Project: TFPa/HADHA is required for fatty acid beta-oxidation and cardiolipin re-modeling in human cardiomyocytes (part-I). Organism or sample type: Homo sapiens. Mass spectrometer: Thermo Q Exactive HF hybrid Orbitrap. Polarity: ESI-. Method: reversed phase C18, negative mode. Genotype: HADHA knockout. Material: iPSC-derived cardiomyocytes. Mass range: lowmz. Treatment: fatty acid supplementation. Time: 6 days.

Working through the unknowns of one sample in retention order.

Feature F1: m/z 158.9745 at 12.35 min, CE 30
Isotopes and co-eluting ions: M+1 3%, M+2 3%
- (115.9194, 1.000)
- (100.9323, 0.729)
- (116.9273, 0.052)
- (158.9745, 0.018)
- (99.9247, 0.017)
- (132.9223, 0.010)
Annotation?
Reads as inorganic or metal-containing ion.

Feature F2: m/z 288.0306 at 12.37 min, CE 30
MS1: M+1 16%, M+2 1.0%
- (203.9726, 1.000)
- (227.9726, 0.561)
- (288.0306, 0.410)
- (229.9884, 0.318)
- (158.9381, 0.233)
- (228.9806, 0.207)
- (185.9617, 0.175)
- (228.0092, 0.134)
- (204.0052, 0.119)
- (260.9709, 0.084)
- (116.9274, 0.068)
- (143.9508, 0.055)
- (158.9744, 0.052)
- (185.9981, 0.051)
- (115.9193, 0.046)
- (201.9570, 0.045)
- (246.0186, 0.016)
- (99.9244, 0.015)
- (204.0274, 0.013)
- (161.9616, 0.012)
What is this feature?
Reads as inorganic or metal-containing ion.

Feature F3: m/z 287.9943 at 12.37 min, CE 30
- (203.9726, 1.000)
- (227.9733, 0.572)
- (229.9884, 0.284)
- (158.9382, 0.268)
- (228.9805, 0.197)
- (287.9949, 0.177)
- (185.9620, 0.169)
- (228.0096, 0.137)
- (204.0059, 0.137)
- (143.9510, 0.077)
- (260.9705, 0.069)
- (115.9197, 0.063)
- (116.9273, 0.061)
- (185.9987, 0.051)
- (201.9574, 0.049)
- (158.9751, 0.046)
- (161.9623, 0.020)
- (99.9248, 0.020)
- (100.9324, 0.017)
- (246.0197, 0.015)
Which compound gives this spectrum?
Reads as inorganic or metal-containing ion. The spectrum may be mixed.

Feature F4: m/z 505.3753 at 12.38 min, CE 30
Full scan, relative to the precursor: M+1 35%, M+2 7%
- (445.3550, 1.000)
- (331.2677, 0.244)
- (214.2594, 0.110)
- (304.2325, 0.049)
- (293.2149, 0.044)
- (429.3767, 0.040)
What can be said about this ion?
The ion is C27H53O8-. This scan alone may not settle the call.

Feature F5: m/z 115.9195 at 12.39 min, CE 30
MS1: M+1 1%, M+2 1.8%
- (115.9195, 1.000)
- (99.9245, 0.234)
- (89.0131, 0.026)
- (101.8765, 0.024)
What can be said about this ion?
Reads as inorganic or metal-containing ion. This scan alone may not settle the call.

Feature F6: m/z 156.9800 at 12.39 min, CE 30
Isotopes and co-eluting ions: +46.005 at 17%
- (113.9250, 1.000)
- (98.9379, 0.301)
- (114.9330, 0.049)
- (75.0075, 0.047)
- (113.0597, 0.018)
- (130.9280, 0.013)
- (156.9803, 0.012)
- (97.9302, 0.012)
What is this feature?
Reads as inorganic or metal-containing ion.

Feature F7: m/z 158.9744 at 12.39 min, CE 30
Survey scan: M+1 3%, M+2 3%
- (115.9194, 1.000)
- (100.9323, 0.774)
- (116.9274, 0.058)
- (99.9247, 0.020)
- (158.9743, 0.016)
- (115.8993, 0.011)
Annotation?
Reads as inorganic or metal-containing ion.

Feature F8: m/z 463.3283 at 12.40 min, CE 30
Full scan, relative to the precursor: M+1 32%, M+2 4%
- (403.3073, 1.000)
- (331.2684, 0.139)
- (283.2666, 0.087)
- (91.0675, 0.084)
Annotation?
The ion is C24H47O8-. This scan alone may not settle the call.
Peak formulas, by exact mass: m/z 403.3073 C22H43O6-
Ranked candidates for C22H44O6 [M+CH3COO]-: 2-hexadecoxy-6-(hydroxymethyl)oxane-3,4,5-triol, CCCCCCCCCCCCCCCCOC1OC(CO)C(O)C(O)C1O: 0.18; other: 0.82
